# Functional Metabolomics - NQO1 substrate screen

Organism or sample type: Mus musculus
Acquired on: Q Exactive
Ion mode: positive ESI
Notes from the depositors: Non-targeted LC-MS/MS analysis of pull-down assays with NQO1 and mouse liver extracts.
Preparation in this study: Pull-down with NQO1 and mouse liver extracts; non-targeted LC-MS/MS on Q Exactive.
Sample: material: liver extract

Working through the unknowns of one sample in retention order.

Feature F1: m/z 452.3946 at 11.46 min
strong (>30%): 239.1494 [C10H23O6+] 89.0599 133.0861
medium (5-30%): 452.3962 [C24H54NO6+ precursor] 177.1135 129.8718 184.0732
weak (<5%): 88.0151 155.1457 70.9494
Assignment: [M+NH4]+ of C24H50O6; probably CCCCCCCCCCCCCCOCCOCCOCCOCCOCCO or a near isomer. Class: Organooxygen compounds.
Structure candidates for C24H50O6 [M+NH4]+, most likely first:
  CCCCCCCCCCCCCCOCCOCCOCCOCCOCCO 73%
  something else 27%

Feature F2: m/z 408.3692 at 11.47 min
strong (>30%): 195.1228 [C8H19O5+] 89.0598
medium (5-30%): 133.0859 363.3120 [C20H43O5+] 408.3640 [C22H50NO5+ precursor]
weak (<5%): 151.0968 [C6H15O4+]
Assignment: C22H50NO5+; most likely C22H46O5 as [M+NH4]+. No structure assigned. Class: Organooxygen compounds.
Structure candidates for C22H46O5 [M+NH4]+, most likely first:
  2-[2-[2-(2-tetradecoxyethoxy)ethoxy]ethoxy]ethanol, CCCCCCCCCCCCCCOCCOCCOCCOCCO 30%
  CCCCCCCCCCCCC(C)OCCOCCOCCOCCO (in silico) 3%
  something else 67%

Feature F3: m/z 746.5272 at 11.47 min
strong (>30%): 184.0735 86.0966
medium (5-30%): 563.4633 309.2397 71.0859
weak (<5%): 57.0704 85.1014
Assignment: Formula: undetermined. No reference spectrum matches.

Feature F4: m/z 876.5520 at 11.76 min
strong (>30%): 146.9819 [C2H5NaO4P+] 86.0966 [C5H12N+]
medium (5-30%): 91.0541 [C7H7+] 119.0855 [C9H11+] 79.0544 [C6H7+] 105.0697 [C8H9+] 184.0746 67.0547 [C5H7+] 95.0857 [C7H11+] 477.8900 128.9658
weak (<5%): 274.9175 282.2894 90.9333 61.0925 146.1535 [C8H20NO+]
Assignment: Likely the lipid PC 42:10 (C50H80NO8P, [M+Na]+).

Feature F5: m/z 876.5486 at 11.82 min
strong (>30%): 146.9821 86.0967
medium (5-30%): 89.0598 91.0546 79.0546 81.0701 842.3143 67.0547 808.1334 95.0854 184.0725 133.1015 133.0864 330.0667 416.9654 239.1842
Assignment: Formula: undetermined. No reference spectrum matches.

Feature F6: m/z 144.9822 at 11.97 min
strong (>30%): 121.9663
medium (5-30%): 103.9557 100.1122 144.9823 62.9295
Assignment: Likely inorganic or metal-containing ion.

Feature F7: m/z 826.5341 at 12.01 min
strong (>30%): 146.9820 [C2H5NaO4P+] 86.0966 [C5H12N+] 184.0732
medium (5-30%): 67.0548 [C5H7+] 643.4704 79.0544 [C6H7+] 95.0855 [C7H11+] 619.2617 540.3633 91.0543 [C7H7+] 125.8988
weak (<5%): 69.0706 [C5H9+] 54.8996
Assignment: C46H78NNaO8P+; most likely C46H78NO8P as [M+Na]+. No structure assigned. Class: Glycerophospholipids.

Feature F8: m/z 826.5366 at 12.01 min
strong (>30%): 146.9820 [C2H5NaO4P+] 86.0966 [C5H12N+]
medium (5-30%): 184.0736 643.4745 [C43H63O4+] 67.0546 [C5H7+] 79.0544 [C6H7+] 81.0702 [C6H9+] 91.0541 [C7H7+] 71.0732
weak (<5%): 125.8940 250.1960 105.0698 [C8H9+]
Assignment: C46H78NNaO8P+; most likely C46H78NO8P as [M+Na]+. No structure assigned. Class: Glycerophospholipids.

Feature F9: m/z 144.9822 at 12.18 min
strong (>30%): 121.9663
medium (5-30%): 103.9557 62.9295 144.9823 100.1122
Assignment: Likely inorganic or metal-containing ion.

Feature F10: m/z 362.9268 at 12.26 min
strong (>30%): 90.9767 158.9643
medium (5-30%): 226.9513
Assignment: Reads as salt cluster ion (C5H5O10Na6+).

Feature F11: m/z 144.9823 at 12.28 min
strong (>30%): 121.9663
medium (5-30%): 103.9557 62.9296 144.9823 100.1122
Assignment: Likely inorganic or metal-containing ion.

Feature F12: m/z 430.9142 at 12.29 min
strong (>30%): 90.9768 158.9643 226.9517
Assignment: Reads as salt cluster ion (C6H6O12Na7+).

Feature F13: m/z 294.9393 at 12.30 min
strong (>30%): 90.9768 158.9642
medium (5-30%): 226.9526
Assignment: Likely inorganic or metal-containing ion.

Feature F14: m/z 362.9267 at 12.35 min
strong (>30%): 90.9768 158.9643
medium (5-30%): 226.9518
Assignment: Likely inorganic or metal-containing ion.

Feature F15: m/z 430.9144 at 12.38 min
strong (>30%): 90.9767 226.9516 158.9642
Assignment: Reads as salt cluster ion (C6H6O12Na7+).

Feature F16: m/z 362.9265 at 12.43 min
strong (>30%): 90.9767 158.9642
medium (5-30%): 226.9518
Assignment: Likely inorganic or metal-containing ion.

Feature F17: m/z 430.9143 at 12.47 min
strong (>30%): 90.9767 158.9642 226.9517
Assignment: Reads as salt cluster ion (C6H6O12Na7+).

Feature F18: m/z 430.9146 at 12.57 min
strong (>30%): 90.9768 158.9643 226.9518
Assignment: Reads as salt cluster ion (C6H6O12Na7+).

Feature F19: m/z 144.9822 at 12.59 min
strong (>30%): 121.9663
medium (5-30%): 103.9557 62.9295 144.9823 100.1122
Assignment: Likely inorganic or metal-containing ion.

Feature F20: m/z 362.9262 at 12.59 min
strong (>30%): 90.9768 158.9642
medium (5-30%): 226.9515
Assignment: Likely inorganic or metal-containing ion.

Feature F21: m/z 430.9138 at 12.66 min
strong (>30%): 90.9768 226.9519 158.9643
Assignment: Reads as salt cluster ion (C6H6O12Na7+).

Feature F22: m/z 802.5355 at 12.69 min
strong (>30%): 146.9818 [C2H5NaO4P+] 86.0966 [C5H12N+]
medium (5-30%): 95.0861 [C7H11+] 184.0744 67.0549 [C5H7+] 619.4673 [C32H69NaO7P+] 81.0703 [C6H9+] 91.0545 [C7H7+] 93.0702 [C7H9+] 311.2589 [C19H35O3+] 69.0706 [C5H9+]
weak (<5%): 105.0702 [C8H9+] 79.0549 [C6H7+] 71.0736
Assignment: Likely the lipid PC 36:5 (C44H78NO8P, [M+Na]+).

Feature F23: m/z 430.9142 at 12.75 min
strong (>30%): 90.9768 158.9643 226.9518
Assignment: Reads as salt cluster ion (C6H6O12Na7+).

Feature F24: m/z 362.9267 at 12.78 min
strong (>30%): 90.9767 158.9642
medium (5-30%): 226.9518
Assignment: Likely inorganic or metal-containing ion.

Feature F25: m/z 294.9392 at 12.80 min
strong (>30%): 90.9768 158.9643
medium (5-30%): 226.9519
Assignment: Likely inorganic or metal-containing ion.
